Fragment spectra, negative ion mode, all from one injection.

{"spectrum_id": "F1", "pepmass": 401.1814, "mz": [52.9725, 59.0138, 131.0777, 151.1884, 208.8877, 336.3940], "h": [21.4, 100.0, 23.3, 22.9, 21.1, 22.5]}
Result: Ion formula probably C19H29O9-. A better scan would help confirm this. Some main peaks are unassigned, so the spectrum may be mixed. The spectrum may be mixed. Elutes at 18.4 min. Energy setting: 30.

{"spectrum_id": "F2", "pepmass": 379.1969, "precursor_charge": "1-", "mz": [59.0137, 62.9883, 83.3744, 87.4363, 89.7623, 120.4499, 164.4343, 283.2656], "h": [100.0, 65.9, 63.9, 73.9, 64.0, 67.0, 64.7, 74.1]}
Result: Ion formula probably C17H31O9-. This ion alone may not settle the call. Some main peaks are unassigned, so the spectrum may be mixed. Elutes at 18.4 min. Energy setting: 30.

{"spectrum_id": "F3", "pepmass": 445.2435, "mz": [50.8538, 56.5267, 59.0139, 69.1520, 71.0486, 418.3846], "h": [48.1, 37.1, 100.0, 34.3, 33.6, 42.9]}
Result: Ion formula probably C22H37O9-. A better scan would help confirm this. Some main peaks are unassigned, so the spectrum may be mixed. The spectrum may be mixed. Elutes at 18.4 min. Energy setting: 30.

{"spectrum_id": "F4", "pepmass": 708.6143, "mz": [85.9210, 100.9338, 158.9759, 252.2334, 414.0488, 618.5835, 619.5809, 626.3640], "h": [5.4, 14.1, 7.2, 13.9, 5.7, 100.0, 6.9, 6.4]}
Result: Candidate ion formulas, none certain: C43H82NO6-, score 0.64. Under C43H82NO6-: assigned ions: 618.5835 C40H76NO3-, 252.2334 C16H30NO-. Elutes at 18.4 min. Energy setting: 30.

{"spectrum_id": "F5", "pepmass": 387.2019, "mz": [59.0139, 99.0453, 100.9341, 141.0167, 143.0714, 152.0839, 205.0507, 284.0983, 387.2029], "h": [79.0, 17.8, 25.4, 100.0, 28.0, 16.7, 17.8, 15.1, 32.1], "ann": ["C2H3O2-", "C5H7O2-", "", "", "C7H11O3-", "C9H12O2-•", "C11H9O4-", "", "C19H31O8- precursor"]}
Result: Ion formula probably C19H31O8-. A better scan would help confirm this. The spectrum may be mixed. Elutes at 18.4 min. Energy setting: 30.

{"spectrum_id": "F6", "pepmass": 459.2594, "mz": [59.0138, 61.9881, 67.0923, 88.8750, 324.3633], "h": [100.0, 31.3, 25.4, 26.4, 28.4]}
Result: Ion formula probably C23H39O9-. A better scan would help confirm this. The spectrum may be mixed. Elutes at 18.4 min. Energy setting: 30.

{"spectrum_id": "F7", "pepmass": 331.1761, "mz": [59.0138, 60.0906, 83.0026, 126.0962, 234.9366, 271.1194], "h": [100.0, 9.6, 10.0, 10.3, 9.3, 14.2], "ann": ["C2H3O2-", "", "", "", "", "C13H19O6- loss of C3H8O"]}
Result: Ion formula C16H27O7-; adduct and structure open. A better scan would help confirm this. The spectrum may be mixed. Elutes at 18.4 min. Energy setting: 30.

{"spectrum_id": "F8", "pepmass": 445.2075, "mz": [59.0138, 137.0178, 324.7200, 350.8615], "h": [100.0, 34.0, 30.6, 33.4], "ann": ["C2H3O2-", "", "", ""]}
Result: Ion formula probably C21H33O10-. A better scan would help confirm this. The spectrum may be mixed. Elutes at 18.4 min. Energy setting: 30.

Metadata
Mass spectrometer: Thermo Orbitrap ID-X Tribrid
Method: negative mode lipidomics, C18
Run type: pooled QC
Run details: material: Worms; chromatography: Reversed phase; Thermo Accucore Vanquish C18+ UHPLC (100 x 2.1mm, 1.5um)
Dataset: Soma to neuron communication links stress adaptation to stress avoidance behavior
